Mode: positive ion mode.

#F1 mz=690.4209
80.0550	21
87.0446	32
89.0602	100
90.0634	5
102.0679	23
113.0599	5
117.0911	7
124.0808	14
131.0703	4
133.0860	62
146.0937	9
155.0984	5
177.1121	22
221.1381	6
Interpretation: Fragments with one fitting formula: 133.0860 C6H13O3+, 117.0911 C6H13O2+, 89.0602 C4H9O2+, 87.0446 C4H7O2+. Formula: undetermined. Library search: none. Eluted at 235 s.

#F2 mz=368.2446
81.0705	6	C6H9+
93.0704	5	C7H9+
95.0497	5	C6H7O+
95.0859	6	C7H11+
97.0652	5	C6H9O+
99.0445	9	C5H7O2+
107.0871	7
109.0651	6	C7H9O+
109.1016	4	C8H13+
123.0821	5
125.0602	4	C7H9O2+
125.0978	6
149.0981	4
153.0911	4	C9H13O2+
163.1137	5
165.0908	4	C10H13O2+
183.1015	4	C10H15O3+
368.2424	100	precursor
Interpretation: Best ion formula, uncertain: C20H34NO5+. Eluted at 209 s.

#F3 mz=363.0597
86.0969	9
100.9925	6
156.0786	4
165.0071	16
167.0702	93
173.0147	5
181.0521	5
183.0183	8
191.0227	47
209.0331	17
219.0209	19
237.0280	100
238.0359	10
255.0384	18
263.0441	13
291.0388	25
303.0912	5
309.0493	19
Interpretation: Fragments with one fitting formula: 86.0969 C5H12N+. Formula candidates: C11H15N4O8S+ (score 0.24, explains 92%). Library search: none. Eluted at 43 s.

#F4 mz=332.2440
76.0399	100	C2H6NO2+
81.0704	27	C6H9+
95.0860	32	C7H11+
107.0859	16	C8H11+
109.0651	14	C7H9O+
109.1015	25	C8H13+
121.1013	18	C9H13+
123.1185	16
125.0977	14
133.1013	14	C10H13+
137.0597	26	C8H9O2+
147.1169	15	C11H15+
167.0701	27	C9H11O3+
203.1792	32	C15H23+
221.1934	25
269.1791	12
296.2218	61	C17H30NO3+ loss of 2 H2O
297.2278	13
Interpretation: C17H34NO5+; most likely C17H33NO5 as [M+H]+. No structure assigned. Eluted at 191 s.

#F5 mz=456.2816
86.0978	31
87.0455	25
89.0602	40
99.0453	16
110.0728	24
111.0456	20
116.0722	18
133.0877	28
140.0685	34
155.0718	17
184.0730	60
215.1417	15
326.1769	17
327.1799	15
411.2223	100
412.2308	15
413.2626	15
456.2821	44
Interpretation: Fragments with one fitting formula: 89.0602 C4H9O2+. Formula: undetermined. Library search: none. Eluted at 120 s.

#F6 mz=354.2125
84.0457	4
110.0728	40
120.0820	6
138.1288	4
139.1119	27	C9H15O+
140.0700	14	C7H10NO2+
156.0768	57	C6H10N3O2+
156.1383	20	C9H18NO+
199.1472	10
207.1147	7
221.1684	33
248.1787	4
294.1861	13
308.2118	4
308.9046	7
310.1765	22	C15H24N3O4+ loss of CH4N2
337.1899	6
354.2134	100	precursor
Interpretation: Best ion formula, uncertain: C16H28N5O4+. Eluted at 57 s.

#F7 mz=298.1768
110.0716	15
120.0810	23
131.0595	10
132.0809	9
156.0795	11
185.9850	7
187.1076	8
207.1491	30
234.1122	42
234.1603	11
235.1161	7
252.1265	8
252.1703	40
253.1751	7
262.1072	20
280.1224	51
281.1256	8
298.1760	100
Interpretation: Precursor loses CH2O2 + H2O to 234.1603. Fragments with one fitting formula: 132.0809 C9H10N+, 120.0810 C8H10N+. Formula: undetermined. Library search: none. Eluted at 39 s.

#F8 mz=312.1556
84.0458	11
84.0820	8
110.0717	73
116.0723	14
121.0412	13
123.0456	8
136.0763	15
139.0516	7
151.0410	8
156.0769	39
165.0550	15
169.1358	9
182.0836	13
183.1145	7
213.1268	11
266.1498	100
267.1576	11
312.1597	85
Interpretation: Precursor loses CH2O2 to 266.1498. Formula candidates: C14H22N3O5+ (score 0.86, explains 62%). Top candidate: [M+H]+ of C14H21N3O5. Under C14H22N3O5+: peaks explained: 266.1498 C13H20N3O3+, 165.0550 C9H9O3+, 156.0769 C6H10N3O2+, 136.0763 C8H10NO+, 110.0717 C5H8N3+. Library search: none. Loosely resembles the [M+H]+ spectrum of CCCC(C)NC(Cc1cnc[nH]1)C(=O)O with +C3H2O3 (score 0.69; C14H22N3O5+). Eluted at 51 s.

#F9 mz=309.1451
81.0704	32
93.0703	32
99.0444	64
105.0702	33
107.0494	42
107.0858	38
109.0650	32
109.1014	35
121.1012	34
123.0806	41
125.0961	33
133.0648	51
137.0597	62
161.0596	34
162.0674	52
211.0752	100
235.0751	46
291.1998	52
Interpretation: Fragments with one fitting formula: 125.0961 C8H13O+, 123.0806 C8H11O+, 121.1012 C9H13+, 109.1014 C8H13+, 109.0650 C7H9O+, 107.0858 C8H11+, 107.0494 C7H7O+, 105.0702 C8H9+, 99.0444 C5H7O2+, 93.0703 C7H9+, 81.0704 C6H9+. Formula candidates: C15H21N2O5+ (score 0.15, explains 89%). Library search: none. Eluted at 217 s.

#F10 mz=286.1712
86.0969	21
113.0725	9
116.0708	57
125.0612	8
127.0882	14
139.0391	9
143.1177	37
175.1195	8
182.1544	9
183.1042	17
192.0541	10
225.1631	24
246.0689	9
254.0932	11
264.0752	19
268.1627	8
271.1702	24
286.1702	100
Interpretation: Fragments with one fitting formula: 86.0969 C5H12N+. Formula: undetermined. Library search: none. Eluted at 97 s.

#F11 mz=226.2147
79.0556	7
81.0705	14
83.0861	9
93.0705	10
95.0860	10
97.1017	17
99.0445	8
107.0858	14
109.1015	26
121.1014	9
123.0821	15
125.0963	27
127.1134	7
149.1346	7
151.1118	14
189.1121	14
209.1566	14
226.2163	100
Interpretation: Formula: undetermined. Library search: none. Eluted at 257 s.

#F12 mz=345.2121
86.0969	9	C5H12N+
89.0602	11	C4H9O2+
133.0859	8	C6H13O3+
153.0546	20	C8H9O3+
169.0971	12	C8H13N2O2+
185.0806	67	C9H13O4+
187.1076	25	C8H15N2O3+
211.0752	100
212.0917	8	C10H14NO4+
214.1183	27	C9H16N3O3+
215.1024	9	C9H15N2O4+
225.0907	12
229.1189	10	C10H17N2O4+
246.1446	16	C10H20N3O4+ loss of C5H9NO
251.1072	12
253.0856	20
275.1063	16
311.1273	11
Interpretation: C15H29N4O5+; most likely C15H28N4O5 as [M+H]+. No structure assigned. A better scan would help confirm this. Eluted at 115 s.

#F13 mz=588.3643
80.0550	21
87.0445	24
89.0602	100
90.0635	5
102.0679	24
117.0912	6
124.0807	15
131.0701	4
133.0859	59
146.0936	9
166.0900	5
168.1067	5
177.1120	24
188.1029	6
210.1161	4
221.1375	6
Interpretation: Fragments with one fitting formula: 133.0859 C6H13O3+, 117.0912 C6H13O2+, 89.0602 C4H9O2+, 87.0445 C4H7O2+. Formula: undetermined. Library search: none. Eluted at 233 s.

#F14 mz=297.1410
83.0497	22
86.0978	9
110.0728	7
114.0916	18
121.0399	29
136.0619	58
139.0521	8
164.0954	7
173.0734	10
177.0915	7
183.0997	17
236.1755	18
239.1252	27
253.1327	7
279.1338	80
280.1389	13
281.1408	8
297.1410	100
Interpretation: Fragments with one fitting formula: 136.0619 C5H6N5+, 114.0916 C6H12NO+, 83.0497 C5H7O+. Formula: undetermined. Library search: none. Eluted at 64 s.

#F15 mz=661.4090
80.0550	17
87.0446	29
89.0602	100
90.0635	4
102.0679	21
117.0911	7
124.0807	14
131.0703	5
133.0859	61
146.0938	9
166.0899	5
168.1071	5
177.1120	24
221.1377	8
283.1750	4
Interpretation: Fragments with one fitting formula: 133.0859 C6H13O3+, 131.0703 C6H11O3+, 117.0911 C6H13O2+, 89.0602 C4H9O2+, 87.0446 C4H7O2+. Formula: undetermined. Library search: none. Eluted at 233 s.

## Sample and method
Listed for the study as a whole: Homo sapiens, environmental samples
Instrument: Orbitrap (Q-Exactive)
Preparation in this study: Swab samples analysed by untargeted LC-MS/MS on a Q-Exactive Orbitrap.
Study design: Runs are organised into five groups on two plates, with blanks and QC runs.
Run details: material: swab
